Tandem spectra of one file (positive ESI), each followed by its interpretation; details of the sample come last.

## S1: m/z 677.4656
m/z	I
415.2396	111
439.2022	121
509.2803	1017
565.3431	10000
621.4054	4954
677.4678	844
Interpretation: No confident formula. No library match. RT = 3541 s

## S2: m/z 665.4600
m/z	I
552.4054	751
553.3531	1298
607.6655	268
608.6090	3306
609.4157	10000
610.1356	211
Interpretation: Ion formula probably C42H64O4P+. What was isolated is the M+2 isotope of that ion. RT = 3547 s

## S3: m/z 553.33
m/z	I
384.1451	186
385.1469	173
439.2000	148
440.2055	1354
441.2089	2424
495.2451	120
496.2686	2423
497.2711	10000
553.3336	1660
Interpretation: No confident formula. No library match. RT = 3575 s

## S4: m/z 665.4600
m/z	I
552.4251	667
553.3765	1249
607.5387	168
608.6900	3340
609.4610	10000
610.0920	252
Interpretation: Ion formula probably C42H64O4P+. What was isolated is the M+2 isotope of that ion. RT = 3609 s

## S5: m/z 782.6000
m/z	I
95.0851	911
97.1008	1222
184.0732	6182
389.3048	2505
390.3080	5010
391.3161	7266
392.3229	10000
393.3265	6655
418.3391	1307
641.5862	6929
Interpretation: By mass alone: 97.1008 C7H13+, 95.0851 C7H11+. No confident formula. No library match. RT = 3624 s

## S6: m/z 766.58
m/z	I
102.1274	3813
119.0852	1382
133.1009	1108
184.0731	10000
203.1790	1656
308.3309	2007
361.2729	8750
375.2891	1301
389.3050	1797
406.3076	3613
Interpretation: By mass alone: 133.1009 C10H13+, 119.0852 C9H11+, 102.1274 C6H16N+. No confident formula. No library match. RT = 3629 s

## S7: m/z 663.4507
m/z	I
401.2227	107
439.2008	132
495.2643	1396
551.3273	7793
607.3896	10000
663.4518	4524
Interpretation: No confident formula. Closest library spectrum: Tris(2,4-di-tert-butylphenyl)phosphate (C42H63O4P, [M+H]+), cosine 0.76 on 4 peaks; too weak to name it. RT = 3667 s

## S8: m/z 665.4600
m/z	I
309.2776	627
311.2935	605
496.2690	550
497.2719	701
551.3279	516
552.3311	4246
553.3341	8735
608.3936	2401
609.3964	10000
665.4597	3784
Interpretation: Ion formula probably C42H64O4P+. What was isolated is the M+2 isotope of that ion. RT = 3672 s

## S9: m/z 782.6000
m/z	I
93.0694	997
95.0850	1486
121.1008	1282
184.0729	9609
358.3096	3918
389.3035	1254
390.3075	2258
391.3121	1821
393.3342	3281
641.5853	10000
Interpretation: By mass alone: 121.1008 C9H13+, 95.0850 C7H11+, 93.0694 C7H9+. No confident formula. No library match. RT = 3685 s

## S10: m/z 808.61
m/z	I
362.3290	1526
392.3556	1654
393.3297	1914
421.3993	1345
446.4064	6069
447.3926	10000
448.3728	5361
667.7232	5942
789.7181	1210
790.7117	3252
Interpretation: Ion formula probably C47H85NO7P+. What was isolated is the M+2 isotope of that ion. RT = 3703 s

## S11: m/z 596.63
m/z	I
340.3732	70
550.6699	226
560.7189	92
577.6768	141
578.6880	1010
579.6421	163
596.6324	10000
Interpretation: Likely inorganic or metal-containing ion. Estimated probability 0.65. RT = 3717 s

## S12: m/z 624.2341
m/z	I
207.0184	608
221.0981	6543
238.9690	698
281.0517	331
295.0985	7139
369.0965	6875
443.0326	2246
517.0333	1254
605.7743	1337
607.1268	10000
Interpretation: Likely siloxane background ion. This scan alone may not settle the call. Estimated probability 0.93. RT = 3740 s

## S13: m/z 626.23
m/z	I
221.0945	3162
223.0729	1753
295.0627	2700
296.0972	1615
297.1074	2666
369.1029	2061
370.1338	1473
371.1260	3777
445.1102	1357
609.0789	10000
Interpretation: Likely siloxane background ion. This scan alone may not settle the call. Estimated probability 0.93. RT = 3742 s

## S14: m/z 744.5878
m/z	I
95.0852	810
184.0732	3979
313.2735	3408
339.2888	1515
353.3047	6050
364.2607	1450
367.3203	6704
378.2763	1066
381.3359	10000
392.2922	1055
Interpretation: By mass alone: 95.0852 C7H11+. No confident formula. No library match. RT = 3744 s

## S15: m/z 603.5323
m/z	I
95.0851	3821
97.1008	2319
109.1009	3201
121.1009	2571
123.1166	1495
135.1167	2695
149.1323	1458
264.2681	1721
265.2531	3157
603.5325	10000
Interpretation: By mass alone: 149.1323 C11H17+, 135.1167 C10H15+, 123.1166 C9H15+, 121.1009 C9H13+, 109.1009 C8H13+, 97.1008 C7H13+, 95.0851 C7H11+. No confident formula. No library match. RT = 3746 s

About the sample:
Organism: Homo sapiens
Instrument: LTQ Orbitrap Velos
Study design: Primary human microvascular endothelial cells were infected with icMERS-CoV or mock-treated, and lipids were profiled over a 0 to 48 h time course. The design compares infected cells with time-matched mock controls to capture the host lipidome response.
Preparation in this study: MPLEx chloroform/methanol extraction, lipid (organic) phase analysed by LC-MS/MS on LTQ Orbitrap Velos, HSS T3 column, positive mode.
Sample: material: primary human microvascular endothelial cells; extract: MPLEx chloroform phase (lipids); treatment: mock infection; time: 24 h; method: lipidomics, positive mode, HSS T3 column, LTQ Orbitrap Velos
Study: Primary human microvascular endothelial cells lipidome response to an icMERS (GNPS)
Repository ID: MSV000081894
